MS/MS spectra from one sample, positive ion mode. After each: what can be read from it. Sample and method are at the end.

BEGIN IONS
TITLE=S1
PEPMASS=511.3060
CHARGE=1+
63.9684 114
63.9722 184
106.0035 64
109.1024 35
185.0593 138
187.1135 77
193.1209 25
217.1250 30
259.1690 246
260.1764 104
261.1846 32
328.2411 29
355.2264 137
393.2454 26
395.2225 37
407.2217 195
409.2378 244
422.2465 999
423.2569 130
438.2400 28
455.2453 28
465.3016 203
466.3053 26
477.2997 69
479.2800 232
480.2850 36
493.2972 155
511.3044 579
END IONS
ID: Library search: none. Formula: undetermined. Eluted at 274 s.

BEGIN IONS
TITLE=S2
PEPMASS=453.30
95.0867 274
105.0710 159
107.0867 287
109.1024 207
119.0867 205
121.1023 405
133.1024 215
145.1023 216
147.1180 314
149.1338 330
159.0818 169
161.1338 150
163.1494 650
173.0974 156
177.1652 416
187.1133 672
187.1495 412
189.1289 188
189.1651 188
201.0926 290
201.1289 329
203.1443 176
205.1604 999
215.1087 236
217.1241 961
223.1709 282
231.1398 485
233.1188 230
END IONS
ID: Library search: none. Formula: undetermined. Fragments with one fitting formula: 147.1180 C11H15+, 145.1023 C11H13+. Eluted at 274 s.

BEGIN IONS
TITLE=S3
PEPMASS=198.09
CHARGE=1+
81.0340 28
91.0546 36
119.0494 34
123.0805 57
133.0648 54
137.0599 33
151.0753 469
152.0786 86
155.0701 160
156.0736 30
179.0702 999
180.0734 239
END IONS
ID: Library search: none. Formula: undetermined. Eluted at 274 s.

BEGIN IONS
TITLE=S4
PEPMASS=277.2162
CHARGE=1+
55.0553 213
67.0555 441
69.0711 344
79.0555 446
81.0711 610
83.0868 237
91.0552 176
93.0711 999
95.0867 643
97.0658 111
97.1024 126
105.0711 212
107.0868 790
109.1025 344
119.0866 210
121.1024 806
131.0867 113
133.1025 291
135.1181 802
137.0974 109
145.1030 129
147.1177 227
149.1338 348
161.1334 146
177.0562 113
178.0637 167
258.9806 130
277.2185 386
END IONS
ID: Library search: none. Formula: undetermined. Fragments with one fitting formula: 161.1334 C12H17+, 147.1177 C11H15+, 119.0866 C9H11+, 97.0658 C6H9O+, 91.0552 C7H7+. Eluted at 275 s.

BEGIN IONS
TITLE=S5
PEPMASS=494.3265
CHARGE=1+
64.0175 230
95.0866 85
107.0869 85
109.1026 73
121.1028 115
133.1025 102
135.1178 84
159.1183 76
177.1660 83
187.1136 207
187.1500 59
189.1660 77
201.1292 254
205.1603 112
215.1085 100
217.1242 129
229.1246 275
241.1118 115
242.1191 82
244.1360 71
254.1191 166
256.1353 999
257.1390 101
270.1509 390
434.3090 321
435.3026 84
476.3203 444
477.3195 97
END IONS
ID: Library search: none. Formula: undetermined. Fragments with one fitting formula: 95.0866 C7H11+, 64.0175 C4H2N+. Eluted at 275 s.

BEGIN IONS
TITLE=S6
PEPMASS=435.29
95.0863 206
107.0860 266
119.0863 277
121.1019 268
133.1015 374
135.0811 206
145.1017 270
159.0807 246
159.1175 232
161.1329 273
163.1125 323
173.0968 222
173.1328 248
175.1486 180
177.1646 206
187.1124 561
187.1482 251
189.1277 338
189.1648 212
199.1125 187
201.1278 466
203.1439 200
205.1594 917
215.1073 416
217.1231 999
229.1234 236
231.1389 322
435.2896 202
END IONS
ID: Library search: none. Formula: undetermined. Fragments with one fitting formula: 173.1328 C13H17+, 163.1125 C11H15O+, 161.1329 C12H17+, 159.1175 C12H15+, 145.1017 C11H13+, 135.0811 C9H11O+, 119.0863 C9H11+, 107.0860 C8H11+, 95.0863 C7H11+. Eluted at 275 s.

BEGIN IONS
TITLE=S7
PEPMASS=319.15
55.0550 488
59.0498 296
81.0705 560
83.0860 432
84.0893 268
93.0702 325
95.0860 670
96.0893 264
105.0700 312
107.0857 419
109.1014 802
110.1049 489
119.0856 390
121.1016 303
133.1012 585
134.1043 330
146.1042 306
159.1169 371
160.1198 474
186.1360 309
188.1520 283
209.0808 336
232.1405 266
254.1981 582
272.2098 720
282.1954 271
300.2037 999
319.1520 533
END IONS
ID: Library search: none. Formula: undetermined. Fragments with one fitting formula: 159.1169 C12H15+, 119.0856 C9H11+, 109.1014 C8H13+, 107.0857 C8H11+, 105.0700 C8H9+, 95.0860 C7H11+, 93.0702 C7H9+, 83.0860 C6H11+, 81.0705 C6H9+, 59.0498 C3H7O+, 55.0550 C4H7+. Eluted at 278 s.

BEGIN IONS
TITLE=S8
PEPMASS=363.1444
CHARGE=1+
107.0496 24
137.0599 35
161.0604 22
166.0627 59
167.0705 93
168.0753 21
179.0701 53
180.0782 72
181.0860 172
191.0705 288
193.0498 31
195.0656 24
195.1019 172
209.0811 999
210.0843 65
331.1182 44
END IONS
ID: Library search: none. Formula: undetermined. Eluted at 280 s.

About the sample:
Organism or sample type: Euphorbiaceae
MS platform: Q-Exactive Plus
Preparation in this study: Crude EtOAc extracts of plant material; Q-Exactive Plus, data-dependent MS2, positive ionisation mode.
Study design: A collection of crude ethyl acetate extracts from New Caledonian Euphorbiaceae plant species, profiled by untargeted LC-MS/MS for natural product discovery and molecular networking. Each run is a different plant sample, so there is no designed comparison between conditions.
Setting: New Caledonia
Material: plant crude extract
Extract: ethyl acetate
Method: Q-Exactive Plus, ddMS2, positive mode
Data set: New Caledonian Euphorbiaceae part1
Keywords: euphorbiaceae, new-caledonia
